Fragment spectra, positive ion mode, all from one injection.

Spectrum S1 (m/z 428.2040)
85.9422=31; 86.0957=129 (C5H12N+); 104.1071=248 (C5H14NO+); 111.0420=24; 125.0009=82 (C2H6O4P+)
136.0825=24; 163.0189=33; 171.1024=33; 184.0735=999 (C5H15NO4P+); 185.0776=99
186.0786=44; 189.1164=37; 194.9448=24; 196.0649=33; 206.0106=24
240.9973=26; 245.1389=50 (C12H21O5+); 246.1406=41; 280.1587=24; 281.1178=27
287.1591=25; 289.1431=27; 351.1278=46; 357.0221=26; 374.3579=27
410.1920=29; 410.2759=32; 428.1995=79
Call: Likely the lipid LPC 9:1;O2 (C17H34NO9P, [M+H]+). This scan alone may not settle the call. RT 3.1 min.

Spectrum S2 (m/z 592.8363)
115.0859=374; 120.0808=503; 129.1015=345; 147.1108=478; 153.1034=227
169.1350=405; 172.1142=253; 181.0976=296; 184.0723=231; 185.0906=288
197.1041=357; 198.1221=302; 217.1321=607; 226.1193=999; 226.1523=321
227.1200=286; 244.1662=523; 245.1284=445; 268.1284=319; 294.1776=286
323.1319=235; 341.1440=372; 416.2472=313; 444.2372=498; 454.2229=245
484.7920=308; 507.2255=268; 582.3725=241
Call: Small ions: 115.0859 C5H11N2O+. RT 4.0 min.

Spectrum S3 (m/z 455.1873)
79.0554=103 (C6H7+); 86.0959=87; 98.9815=91; 104.1030=83; 114.0936=80
120.9958=80; 126.0080=86; 159.0834=87; 178.8681=90; 185.0869=113
197.1084=79; 200.0454=78; 202.0833=86; 216.0295=88; 217.0789=114
219.1081=91; 220.1362=83; 239.0892=999 (C10H16NaO5+); 240.0922=292; 241.1074=79
263.1563=80; 277.8639=83; 291.0658=84; 309.2089=78 (C18H29O4+); 317.9242=80
353.0800=78; 401.1624=83; 435.2657=91
Call: [2M+Na]+ of C10H16O5; best candidate, uncertain: Lactone G (AA-DEG), O=C1CCCCC(=O)OCCOCCO1. This ion alone may not settle the call. RT 3.2 min.

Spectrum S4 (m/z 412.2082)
86.0969=70 (C5H12N+); 97.1078=78; 104.1061=212 (C5H14NO+); 109.1011=66 (C8H13+); 115.0853=76
125.0002=207 (C2H6O4P+); 129.0995=96; 131.0060=66; 134.0242=64 (C7H4NO2+); 141.1279=63 (C9H17O+)
143.0876=65; 159.0836=65; 169.0378=67; 170.0965=68 (C12H12N+); 184.0742=999
185.0749=108; 196.8255=77; 205.0786=66; 226.1196=77 (C8H21NO4P+); 229.1467=142
230.1518=71; 245.0474=75; 258.1096=83 (C8H21NO6P+); 295.0612=73; 297.8987=68
395.1855=70 (C17H32O8P+ (loss of NH3)); 396.2176=67; 412.2111=126 (C17H35NO8P+ (precursor))
Call: Tentatively the lipid LPC 9:1;O (C17H34NO8P, [M+H]+). This scan alone may not settle the call. RT 3.1 min.

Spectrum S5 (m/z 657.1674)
86.0952=109 (C5H12N+); 110.0764=88; 113.0599=86 (C6H9O2+); 129.0679=84; 191.0923=90
203.0313=82; 210.1002=98 (C11H13N3Na+); 227.1131=110; 237.0866=84; 240.0970=125
242.1930=89; 271.1557=108; 279.0445=106; 288.2009=86 (C15H30NO2S+); 295.1774=100
305.0832=653; 339.1729=86; 342.1814=85; 375.0717=383; 405.0783=112
487.5034=86; 502.2460=97; 514.7114=98; 519.5980=92; 552.0756=132 (C21H23NNaO13S+)
564.9189=93; 603.5776=92; 657.1692=999 (C24H34N4NaO14S+ (precursor))
Call: Tentatively COc1cc(NS(=O)(=O)c2ccc(NC3OC(CO)C(OC4OC(CO)C(O)C(O)C4O)C(O)C3O)cc2)nc(OC)n1 or a related isomer (C24H34N4O14S, [M+Na]+). This ion alone may not settle the call. RT 3.3 min.

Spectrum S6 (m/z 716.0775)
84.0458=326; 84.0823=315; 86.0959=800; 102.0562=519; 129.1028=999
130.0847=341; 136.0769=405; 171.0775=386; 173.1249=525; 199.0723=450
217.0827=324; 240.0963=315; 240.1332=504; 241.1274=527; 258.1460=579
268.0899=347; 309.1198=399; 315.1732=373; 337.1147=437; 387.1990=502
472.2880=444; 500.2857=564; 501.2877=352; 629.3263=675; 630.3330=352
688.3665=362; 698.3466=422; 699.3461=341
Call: Small ions: 102.0562 C4H8NO2+, 86.0959 C5H12N+, 84.0823 C5H10N+, 84.0458 C4H6NO+. RT 3.2 min.

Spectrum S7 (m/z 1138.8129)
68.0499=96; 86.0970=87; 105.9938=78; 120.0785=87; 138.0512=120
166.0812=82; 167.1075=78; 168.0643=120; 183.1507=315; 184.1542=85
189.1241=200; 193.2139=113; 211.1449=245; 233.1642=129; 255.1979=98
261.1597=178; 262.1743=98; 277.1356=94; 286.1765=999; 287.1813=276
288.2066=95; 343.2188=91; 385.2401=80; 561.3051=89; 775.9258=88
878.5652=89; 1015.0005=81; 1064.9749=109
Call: Small ions: 86.0970 C5H12N+, 68.0499 C4H6N+. RT 3.7 min.

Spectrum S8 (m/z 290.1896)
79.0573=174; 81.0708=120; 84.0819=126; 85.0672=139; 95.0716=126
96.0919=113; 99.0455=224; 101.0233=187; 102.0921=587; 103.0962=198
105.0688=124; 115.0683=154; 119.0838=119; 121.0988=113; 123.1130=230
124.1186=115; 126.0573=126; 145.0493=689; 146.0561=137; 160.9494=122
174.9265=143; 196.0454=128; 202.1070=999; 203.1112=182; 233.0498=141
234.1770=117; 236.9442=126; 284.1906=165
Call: Small ions: 99.0455 C5H7O2+, 84.0819 C5H10N+, 81.0708 C6H9+. RT 3.0 min.

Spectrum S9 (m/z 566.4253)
81.0707=49 (C6H9+); 96.0799=114 (C6H10N+); 114.0916=192 (C6H12NO+); 132.1026=45 (C6H14NO2+); 184.0743=76
209.1643=264 (C12H21N2O+); 210.1700=62; 226.1926=203 (C12H24N3O+); 227.1789=62 (C17H23+); 228.1585=264
229.1620=59; 321.2657=60; 322.2475=328; 323.2525=110; 334.1859=53
339.2721=180; 340.2784=104; 341.2453=137 (C18H33N2O4+); 346.8226=45; 434.3832=48
435.3326=183 (C24H43N4O3+); 436.3386=108 (C26H46NO4+); 452.3581=59 (C24H46N5O3+); 453.3486=145; 548.4173=390 (C30H54N5O4+ (loss of H2O))
549.4154=157; 550.4304=75; 566.4280=999 (C30H56N5O5+ (precursor))
Call: Ion C30H56N5O5+, likely [M+H]+ of C30H55N5O5; structure open. RT 3.6 min.
Structure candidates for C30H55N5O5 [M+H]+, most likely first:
- O=C1CCCCCNC(=O)CCCCCNC(=O)CCCCCNC(=O)CCCCCNC(=O)CCCCCN1 0.45
- not listed 0.55

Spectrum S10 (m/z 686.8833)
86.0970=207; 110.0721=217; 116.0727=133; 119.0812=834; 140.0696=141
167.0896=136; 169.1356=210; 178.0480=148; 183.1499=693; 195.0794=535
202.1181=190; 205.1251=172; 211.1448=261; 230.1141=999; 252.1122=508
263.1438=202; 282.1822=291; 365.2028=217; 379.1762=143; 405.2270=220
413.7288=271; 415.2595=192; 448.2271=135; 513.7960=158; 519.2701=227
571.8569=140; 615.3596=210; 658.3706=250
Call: Small ions: 169.1356 C9H17N2O+, 86.0970 C5H12N+. RT 3.5 min.

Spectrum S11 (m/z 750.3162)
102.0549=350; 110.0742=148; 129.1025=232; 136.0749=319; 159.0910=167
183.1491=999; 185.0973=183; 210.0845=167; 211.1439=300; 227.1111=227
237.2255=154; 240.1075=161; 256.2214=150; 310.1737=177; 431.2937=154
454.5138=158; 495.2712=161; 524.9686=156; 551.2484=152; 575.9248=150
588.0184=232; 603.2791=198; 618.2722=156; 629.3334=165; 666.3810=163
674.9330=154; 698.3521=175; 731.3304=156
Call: Precursor loses C5H8O4 to 618.2722. Small ions: 102.0549 C4H8NO2+. RT 3.4 min.

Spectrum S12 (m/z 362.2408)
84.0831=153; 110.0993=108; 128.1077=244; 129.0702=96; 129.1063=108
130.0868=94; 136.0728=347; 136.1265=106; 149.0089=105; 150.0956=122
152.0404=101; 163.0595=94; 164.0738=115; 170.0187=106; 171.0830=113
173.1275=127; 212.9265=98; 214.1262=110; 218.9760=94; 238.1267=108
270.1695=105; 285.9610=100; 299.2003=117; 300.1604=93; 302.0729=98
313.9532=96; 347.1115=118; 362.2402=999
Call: Ion formula C18H33N3NaO3+; adduct and structure open. This ion alone may not settle the call. RT 2.9 min.

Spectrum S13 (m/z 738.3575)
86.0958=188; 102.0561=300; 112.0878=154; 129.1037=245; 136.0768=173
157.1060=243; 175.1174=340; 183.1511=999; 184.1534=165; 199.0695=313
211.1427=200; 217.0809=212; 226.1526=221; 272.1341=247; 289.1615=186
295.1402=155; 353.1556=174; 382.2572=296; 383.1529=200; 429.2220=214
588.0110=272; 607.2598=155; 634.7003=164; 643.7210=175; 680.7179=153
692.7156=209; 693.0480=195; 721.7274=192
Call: Small ions: 102.0561 C4H8NO2+, 86.0958 C5H12N+. RT 3.3 min.

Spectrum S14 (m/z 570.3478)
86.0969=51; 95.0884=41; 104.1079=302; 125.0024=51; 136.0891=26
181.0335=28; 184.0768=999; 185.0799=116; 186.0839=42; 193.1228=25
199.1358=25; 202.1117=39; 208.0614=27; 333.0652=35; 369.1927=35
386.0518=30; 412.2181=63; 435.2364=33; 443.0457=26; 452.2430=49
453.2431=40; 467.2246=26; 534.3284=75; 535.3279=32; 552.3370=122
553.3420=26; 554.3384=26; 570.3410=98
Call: Precursor loses H2O to 552.3370. Small ions: 104.1079 C5H14NO+, 86.0969 C5H12N+. RT 4.1 min.

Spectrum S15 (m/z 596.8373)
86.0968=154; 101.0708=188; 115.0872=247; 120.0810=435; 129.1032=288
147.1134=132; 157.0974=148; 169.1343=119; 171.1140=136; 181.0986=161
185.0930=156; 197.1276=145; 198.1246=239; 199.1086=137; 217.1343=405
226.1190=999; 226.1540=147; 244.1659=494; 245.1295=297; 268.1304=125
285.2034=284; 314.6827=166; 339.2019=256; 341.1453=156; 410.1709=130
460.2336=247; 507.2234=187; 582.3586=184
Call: Small ions: 115.0872 C5H11N2O+, 101.0708 C4H9N2O+, 86.0968 C5H12N+. RT 3.9 min.

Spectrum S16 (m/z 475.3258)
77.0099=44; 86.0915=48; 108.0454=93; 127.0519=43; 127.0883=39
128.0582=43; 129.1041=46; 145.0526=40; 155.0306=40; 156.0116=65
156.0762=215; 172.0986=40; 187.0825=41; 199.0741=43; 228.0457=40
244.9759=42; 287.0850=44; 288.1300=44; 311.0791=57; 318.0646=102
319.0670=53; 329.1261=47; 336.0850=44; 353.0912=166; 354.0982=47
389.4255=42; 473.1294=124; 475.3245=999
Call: Ion formula C24H44N4NaO4+; adduct and structure open. This ion alone may not settle the call. RT 3.3 min.

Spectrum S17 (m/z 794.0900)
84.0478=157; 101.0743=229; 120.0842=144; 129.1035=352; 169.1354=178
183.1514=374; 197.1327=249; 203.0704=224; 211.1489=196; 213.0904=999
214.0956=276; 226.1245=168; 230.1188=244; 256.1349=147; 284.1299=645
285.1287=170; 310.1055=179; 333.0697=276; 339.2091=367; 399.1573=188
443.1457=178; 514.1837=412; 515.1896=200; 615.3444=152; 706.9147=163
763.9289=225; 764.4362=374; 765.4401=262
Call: Small ions: 169.1354 C9H17N2O+. RT 4.1 min.

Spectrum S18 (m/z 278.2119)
90.9965=57; 91.0546=999 (C7H7+); 95.0909=72; 108.0461=66 (C6H6NO+); 117.0693=62 (C9H9+)
131.0173=90; 135.1195=58; 138.9613=73; 143.0115=69; 147.9286=59
155.0008=64; 159.0820=58; 165.0045=65; 169.1398=59; 170.9712=71
173.0464=102; 178.0637=136; 179.0997=60; 182.9832=79; 185.0811=59
186.1503=835 (C10H20NO2+ (loss of C7H8)); 187.1494=70 (C14H19+ (loss of C3H9NO2)); 201.0483=64; 207.1018=61; 216.1290=61
218.1045=77; 219.0877=81; 278.2108=562 (C17H28NO2+ (precursor))
Call: Ion C17H28NO2+, likely [M+H]+ of C17H27NO2; structure open. RT 3.6 min.

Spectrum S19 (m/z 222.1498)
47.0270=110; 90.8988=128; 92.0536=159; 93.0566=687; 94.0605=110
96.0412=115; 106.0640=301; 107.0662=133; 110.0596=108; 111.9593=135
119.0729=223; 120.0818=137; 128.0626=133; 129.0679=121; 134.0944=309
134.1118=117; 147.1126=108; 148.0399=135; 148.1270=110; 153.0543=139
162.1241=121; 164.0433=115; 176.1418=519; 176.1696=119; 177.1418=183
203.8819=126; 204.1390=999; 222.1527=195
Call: Ion formula C13H20NO2+; adduct and structure open. RT 3.0 min.

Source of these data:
Sample origin: Homo sapiens
Mass spectrometer: maXis
Run details: material: breast milk; method: RPLC positive mode, maXis impact HD
Study: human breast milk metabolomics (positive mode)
Tags: breast milk, prenatal, drugs
